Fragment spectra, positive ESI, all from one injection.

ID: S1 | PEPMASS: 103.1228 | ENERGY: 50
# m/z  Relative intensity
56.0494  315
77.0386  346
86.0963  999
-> Likely Cadaverine, NCCCCCN (C5H14N2, [M+H]+). Estimated probability 0.84. RT 613 s.
Peaks: 56.0494 C3H6N+ loss of C2H9N; 86.0963 C5H12N+ loss of NH3
Chance of each structure for C5H14N2 [M+H]+: Cadaverine, NCCCCCN 84%; other 16%

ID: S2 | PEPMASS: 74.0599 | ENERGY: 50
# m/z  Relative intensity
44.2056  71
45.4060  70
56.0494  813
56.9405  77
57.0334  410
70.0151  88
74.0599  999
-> Ion formula C3H8NO+; adduct and structure open. May be an in-source fragment. Estimated probability 1.00. RT 613 s.
Peaks: 56.0494 C3H6N+ loss of H2O; 57.0334 C3H5O+ loss of NH3; 74.0599 precursor

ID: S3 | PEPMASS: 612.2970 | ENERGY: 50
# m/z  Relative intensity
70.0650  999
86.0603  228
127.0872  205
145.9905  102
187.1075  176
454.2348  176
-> Tentative composition C26H42N7O10+. Estimated probability 0.66. RT 613 s.
Peaks: 70.0650 C4H8N+; 86.0603 C4H8NO+; 127.0872 C6H11N2O+; 187.1075 C8H15N2O3+

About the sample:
Organism: Escherichia coli
Mass spectrometer: Thermo Orbitrap Exploris 240
Time: 4 h
Treatment: untreated growth control
Material: culture supernatant
Strain: clinical isolate
Dataset: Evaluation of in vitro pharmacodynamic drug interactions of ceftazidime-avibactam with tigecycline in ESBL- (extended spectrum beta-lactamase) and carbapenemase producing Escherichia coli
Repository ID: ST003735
